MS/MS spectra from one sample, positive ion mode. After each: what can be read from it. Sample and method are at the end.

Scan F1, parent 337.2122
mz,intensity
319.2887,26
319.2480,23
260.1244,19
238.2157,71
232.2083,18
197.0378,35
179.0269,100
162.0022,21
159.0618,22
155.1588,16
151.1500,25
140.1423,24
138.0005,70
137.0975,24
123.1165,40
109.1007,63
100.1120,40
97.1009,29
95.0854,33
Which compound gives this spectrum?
Fragments with one fitting formula: 140.1423 C9H18N+, 123.1165 C9H15+, 109.1007 C8H13+, 100.1120 C6H14N+, 97.1009 C7H13+, 95.0854 C7H11+. Eluted at 87.8 min.

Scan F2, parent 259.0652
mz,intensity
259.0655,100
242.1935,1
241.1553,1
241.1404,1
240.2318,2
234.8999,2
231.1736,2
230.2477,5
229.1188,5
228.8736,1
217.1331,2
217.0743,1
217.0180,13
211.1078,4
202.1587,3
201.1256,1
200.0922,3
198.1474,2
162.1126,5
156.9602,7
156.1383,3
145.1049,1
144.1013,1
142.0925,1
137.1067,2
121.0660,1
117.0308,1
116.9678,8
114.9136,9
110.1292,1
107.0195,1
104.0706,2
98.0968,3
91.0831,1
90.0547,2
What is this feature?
Neutral losses: C3H6 to 217.0180. Fragments with one fitting formula: 90.0547 C3H8NO2+. Eluted at 87.8 min.

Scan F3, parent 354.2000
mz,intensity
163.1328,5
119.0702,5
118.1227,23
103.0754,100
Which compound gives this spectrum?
Ranked ion formulas (unconfirmed): C17H28N3O5+ (score 0.09, explains 100%). Fragments with one fitting formula: 119.0702 C5H11O3+, 118.1227 C6H16NO+. Eluted at 87.6 min.

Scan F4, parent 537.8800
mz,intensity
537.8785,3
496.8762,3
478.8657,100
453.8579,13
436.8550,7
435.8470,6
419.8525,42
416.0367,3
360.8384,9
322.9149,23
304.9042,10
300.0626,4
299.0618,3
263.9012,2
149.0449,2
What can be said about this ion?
Reads as inorganic or metal-containing ion. Eluted at 87.5 min.

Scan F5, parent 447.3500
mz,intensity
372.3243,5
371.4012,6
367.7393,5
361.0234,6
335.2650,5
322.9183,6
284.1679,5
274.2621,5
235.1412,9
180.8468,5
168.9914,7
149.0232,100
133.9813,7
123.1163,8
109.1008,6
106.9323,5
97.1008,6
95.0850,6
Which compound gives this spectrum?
Ranked ion formulas (unconfirmed): C25H51O4S+ (score 0.09, explains 49%). Fragments with one fitting formula: 123.1163 C9H15+, 109.1008 C8H13+, 97.1008 C7H13+, 95.0850 C7H11+. Eluted at 87.7 min.

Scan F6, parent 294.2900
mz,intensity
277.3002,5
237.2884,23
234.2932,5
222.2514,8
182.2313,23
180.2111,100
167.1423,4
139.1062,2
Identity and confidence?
Composition C18H36N3+; not identified further. This scan alone may not settle the call. Much of the strong signal is not assigned to this ion. Eluted at 87.9 min.

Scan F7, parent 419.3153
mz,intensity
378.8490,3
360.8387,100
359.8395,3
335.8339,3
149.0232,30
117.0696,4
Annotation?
Ion C26H43O4+, likely [M+H]+ of C26H42O4; structure open. Much of the strong signal is not assigned to this ion. Eluted at 87.6 min.

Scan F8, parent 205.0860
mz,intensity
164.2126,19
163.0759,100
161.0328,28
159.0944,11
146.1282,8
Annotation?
Ion C12H13O3+, likely [M+H]+ of C12H12O3; structure open. Eluted at 87.6 min.
Chance of each structure for C12H12O3 [M+H]+: 1-(3,5-diacetylphenyl)ethanone, CC(=O)c1cc(C(C)=O)cc(C(C)=O)c1, p=0.14 | (2-acetyl-4-ethenylphenyl) acetate, C=Cc1ccc(OC(C)=O)c(C(C)=O)c1, p=0.03 | other, p=0.83
Fragment ions: m/z 163.0759 C10H11O2+

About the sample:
Organism: Homo sapiens
Mass spectrometer: LTQ Orbitrap Velos
Preparation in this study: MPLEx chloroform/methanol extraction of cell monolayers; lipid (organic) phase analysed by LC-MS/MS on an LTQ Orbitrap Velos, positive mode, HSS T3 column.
Material: primary human airway epithelial cells
Time: 48 h
Treatment: mock infection
Method: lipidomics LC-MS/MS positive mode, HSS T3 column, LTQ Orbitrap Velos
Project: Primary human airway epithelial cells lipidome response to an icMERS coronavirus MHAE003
